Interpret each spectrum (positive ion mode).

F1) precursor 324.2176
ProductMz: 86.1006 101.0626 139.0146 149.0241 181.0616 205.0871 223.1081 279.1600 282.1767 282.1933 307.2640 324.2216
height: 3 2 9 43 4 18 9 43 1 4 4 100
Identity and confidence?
Candidate ion formulas, none certain: C18H30NO4+ (39% of fragment height). Mass differences fit C2H7N to 279.1600. tR 7.4 min.

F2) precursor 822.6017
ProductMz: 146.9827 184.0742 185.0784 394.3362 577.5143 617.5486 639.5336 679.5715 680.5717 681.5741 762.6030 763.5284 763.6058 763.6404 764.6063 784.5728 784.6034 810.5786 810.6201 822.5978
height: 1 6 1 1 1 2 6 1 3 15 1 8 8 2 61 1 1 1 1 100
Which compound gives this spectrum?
Best ion formula, uncertain: C47H85NO8P+. The call may need more than this one scan. tR 7.1 min.

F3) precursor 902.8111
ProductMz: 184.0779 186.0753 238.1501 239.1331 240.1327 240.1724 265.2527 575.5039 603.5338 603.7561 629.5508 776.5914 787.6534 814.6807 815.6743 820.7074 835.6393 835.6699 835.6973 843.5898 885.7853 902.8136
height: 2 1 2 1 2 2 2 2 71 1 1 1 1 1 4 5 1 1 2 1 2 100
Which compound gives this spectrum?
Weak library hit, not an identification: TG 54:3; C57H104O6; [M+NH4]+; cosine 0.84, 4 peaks. tR 7.6 min.

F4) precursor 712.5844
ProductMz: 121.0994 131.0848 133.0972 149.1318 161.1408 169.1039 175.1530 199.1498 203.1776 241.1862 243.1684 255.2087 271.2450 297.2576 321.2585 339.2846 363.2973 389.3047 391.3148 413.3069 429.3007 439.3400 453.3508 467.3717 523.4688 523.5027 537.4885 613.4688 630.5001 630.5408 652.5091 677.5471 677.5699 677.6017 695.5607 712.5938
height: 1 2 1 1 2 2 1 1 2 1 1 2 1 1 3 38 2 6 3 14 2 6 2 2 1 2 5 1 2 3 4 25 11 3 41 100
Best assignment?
Mass differences fit NH3 to 695.5607, H2O + NH3 to 677.5471. tR 7.9 min.

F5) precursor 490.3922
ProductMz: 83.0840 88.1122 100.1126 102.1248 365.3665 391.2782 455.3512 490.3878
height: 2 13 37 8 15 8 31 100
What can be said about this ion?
Candidate ion formulas, none certain: C30H52NO4+ (73% of fragment height). Fragments with one fitting formula: 100.1126 C6H14N+, 88.1122 C5H14N+. tR 8.3 min.

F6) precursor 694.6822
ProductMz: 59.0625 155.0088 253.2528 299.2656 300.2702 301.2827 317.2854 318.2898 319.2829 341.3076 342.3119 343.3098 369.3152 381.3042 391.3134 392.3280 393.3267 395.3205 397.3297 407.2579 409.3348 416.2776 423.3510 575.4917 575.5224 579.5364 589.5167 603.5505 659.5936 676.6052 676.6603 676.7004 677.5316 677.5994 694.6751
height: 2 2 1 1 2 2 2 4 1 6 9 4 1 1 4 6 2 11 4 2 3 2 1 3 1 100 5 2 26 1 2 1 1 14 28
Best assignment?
Candidate ion formulas, none certain: C43H88N3O3+ (44% of fragment height). tR 8.8 min.

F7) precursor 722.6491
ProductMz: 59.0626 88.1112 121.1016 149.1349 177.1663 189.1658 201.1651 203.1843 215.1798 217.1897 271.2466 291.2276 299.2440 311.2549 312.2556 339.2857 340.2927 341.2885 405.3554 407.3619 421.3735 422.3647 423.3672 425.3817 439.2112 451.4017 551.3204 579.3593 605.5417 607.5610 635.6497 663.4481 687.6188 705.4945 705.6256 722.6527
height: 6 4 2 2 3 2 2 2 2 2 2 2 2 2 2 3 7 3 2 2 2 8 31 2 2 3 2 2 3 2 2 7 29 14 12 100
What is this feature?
Mass differences fit NH3 to 705.6256. Fragments with one fitting formula: 88.1112 C5H14N+. tR 8.9 min.

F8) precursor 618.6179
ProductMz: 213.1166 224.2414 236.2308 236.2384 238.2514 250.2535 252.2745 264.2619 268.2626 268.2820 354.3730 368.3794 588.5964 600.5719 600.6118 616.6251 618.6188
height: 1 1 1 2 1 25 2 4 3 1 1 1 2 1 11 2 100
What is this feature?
C41H80NO2+; most likely C41H81NO3 as [M+H-H2O]+. No structure assigned. This scan alone may not settle the call. Estimated probability 0.92. tR 8.7 min.

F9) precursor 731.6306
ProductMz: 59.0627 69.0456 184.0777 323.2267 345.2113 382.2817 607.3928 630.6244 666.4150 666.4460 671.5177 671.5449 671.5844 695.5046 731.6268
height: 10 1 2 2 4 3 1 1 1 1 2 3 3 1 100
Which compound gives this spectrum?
Composition C45H83N2O5+; not identified further. Another ion of the same compound would help confirm this. tR 8.4 min.

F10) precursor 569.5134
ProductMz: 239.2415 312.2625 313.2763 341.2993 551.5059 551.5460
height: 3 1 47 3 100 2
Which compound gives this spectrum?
Best ion formula, uncertain: C35H69O5+. tR 7.9 min.

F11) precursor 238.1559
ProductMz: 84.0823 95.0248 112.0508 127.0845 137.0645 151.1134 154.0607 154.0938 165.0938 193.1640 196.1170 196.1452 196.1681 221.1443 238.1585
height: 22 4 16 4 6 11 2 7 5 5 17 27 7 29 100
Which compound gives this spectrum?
Mass differences fit C2H2O to 196.1452. Fragments with one fitting formula: 154.0607 C6H8N3O2+. tR 7.8 min.

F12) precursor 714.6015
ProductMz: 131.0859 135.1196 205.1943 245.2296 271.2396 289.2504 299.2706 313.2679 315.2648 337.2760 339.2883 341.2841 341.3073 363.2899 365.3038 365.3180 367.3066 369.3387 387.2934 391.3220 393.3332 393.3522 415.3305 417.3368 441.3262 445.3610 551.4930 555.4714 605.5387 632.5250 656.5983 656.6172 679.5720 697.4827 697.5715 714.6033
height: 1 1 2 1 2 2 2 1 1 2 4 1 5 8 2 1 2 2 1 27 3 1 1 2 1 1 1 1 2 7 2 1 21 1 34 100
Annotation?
Composition C45H80NO5+; not identified further. tR 8.3 min.

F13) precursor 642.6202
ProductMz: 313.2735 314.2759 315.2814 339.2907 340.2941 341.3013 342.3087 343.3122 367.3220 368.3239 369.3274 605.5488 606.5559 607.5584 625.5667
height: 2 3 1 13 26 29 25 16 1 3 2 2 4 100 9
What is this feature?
Best ion formula, uncertain: C43H80NO2+. Another ion of the same compound would help confirm this. Much of the strong signal is not assigned to this ion. tR 8.4 min.

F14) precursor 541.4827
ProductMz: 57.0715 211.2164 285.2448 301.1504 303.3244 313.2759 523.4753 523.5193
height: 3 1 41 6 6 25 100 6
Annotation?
Best ion formula, uncertain: C33H65O5+. tR 7.4 min.

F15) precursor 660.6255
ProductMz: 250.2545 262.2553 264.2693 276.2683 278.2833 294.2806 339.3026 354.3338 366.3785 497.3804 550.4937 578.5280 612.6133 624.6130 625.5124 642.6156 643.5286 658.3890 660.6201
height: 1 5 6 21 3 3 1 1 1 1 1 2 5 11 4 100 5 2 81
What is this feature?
Candidate ion formulas, none certain: C41H83NNaO3+ (54% of fragment height). Mass differences fit H2O to 642.6156. tR 8.4 min.

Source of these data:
Source: Homo sapiens
Run details: medium: delipidated serum DMEM; treatment: BSA-oleate; material: HuH-7_Lok liver cell line cells; strain: HuH-7_Lok; dose: 200 µM oleate for 24 h; genotype: TM6SF2 knockdown (shRNA)
Data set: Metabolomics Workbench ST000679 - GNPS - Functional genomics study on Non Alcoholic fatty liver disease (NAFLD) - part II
